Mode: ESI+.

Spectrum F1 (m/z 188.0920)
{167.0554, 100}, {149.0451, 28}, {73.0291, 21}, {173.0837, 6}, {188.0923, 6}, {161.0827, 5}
Reads as siloxane background ion. Confidence 0.95. Eluted at 794 s.

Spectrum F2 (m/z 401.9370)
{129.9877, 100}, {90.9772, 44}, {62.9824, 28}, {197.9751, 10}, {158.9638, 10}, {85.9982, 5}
Reads as inorganic or metal-containing ion. Confidence 0.80. Eluted at 794 s.

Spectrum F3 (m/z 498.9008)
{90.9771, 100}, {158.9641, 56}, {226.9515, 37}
Probably not a sample metabolite as such: salt cluster ion, C7H3O10F6Na6+. Confidence 0.96. Eluted at 795 s.

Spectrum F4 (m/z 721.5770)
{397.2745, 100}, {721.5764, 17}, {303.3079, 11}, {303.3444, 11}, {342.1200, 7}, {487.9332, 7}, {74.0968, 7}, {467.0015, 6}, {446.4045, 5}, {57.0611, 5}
Ion formula probably C42H82NaO5S+. Another ion of the same compound would help confirm this. Eluted at 796 s.

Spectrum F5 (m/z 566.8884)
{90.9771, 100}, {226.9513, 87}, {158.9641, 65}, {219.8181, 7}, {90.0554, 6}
Reads as inorganic or metal-containing ion. Confidence 0.80. Eluted at 796 s.

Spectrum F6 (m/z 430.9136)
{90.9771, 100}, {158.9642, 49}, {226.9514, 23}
Probably not a sample metabolite as such: salt cluster ion, C6H6O12Na7+. Confidence 0.84. Eluted at 799 s.

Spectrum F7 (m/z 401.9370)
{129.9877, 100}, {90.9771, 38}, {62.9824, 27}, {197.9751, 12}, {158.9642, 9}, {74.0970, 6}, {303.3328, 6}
Reads as inorganic or metal-containing ion. Confidence 0.80. Eluted at 799 s.

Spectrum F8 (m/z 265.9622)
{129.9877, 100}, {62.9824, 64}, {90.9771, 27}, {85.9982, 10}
Reads as inorganic or metal-containing ion. Confidence 0.80. Eluted at 801 s.

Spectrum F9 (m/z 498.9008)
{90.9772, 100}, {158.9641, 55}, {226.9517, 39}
Probably not a sample metabolite as such: salt cluster ion, C7H3O10F6Na6+. Confidence 0.96. Eluted at 801 s.

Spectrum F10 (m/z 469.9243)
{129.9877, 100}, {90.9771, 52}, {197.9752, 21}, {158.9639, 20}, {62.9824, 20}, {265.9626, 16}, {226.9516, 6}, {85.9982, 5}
Reads as inorganic or metal-containing ion. Confidence 0.80. Eluted at 802 s.

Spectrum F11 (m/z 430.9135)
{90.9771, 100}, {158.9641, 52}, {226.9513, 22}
Probably not a sample metabolite as such: salt cluster ion, C6H6O12Na7+. Confidence 0.84. Eluted at 804 s.

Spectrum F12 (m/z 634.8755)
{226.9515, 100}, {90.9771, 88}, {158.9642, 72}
Reads as inorganic or metal-containing ion. Confidence 0.80. Eluted at 804 s.

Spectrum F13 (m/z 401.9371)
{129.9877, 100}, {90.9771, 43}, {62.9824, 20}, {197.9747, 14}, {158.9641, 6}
Reads as inorganic or metal-containing ion. Confidence 0.80. Eluted at 805 s.

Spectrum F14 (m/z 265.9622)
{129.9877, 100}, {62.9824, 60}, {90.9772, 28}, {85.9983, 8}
Reads as inorganic or metal-containing ion. Confidence 0.80. Eluted at 806 s.

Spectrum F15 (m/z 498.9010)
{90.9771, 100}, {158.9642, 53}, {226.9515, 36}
Probably not a sample metabolite as such: salt cluster ion, C7H3O10F6Na6+. Confidence 0.96. Eluted at 807 s.

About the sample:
Source given for the study: environmental samples
MS platform: Q Exactive HF
Preparation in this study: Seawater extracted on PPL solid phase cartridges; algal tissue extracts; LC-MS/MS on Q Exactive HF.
Study design: Non-targeted LC-MS/MS of dissolved organic matter from kelp forest seawater (solid phase extracts) and of algal extracts from two sites. Water was sampled at benthos and mid-water positions along a series of numbered positions.
Extract: PPL solid phase extraction
Material: seawater dissolved organic matter
Water position: Mid_water
Setting: kelp forest site 1
Title: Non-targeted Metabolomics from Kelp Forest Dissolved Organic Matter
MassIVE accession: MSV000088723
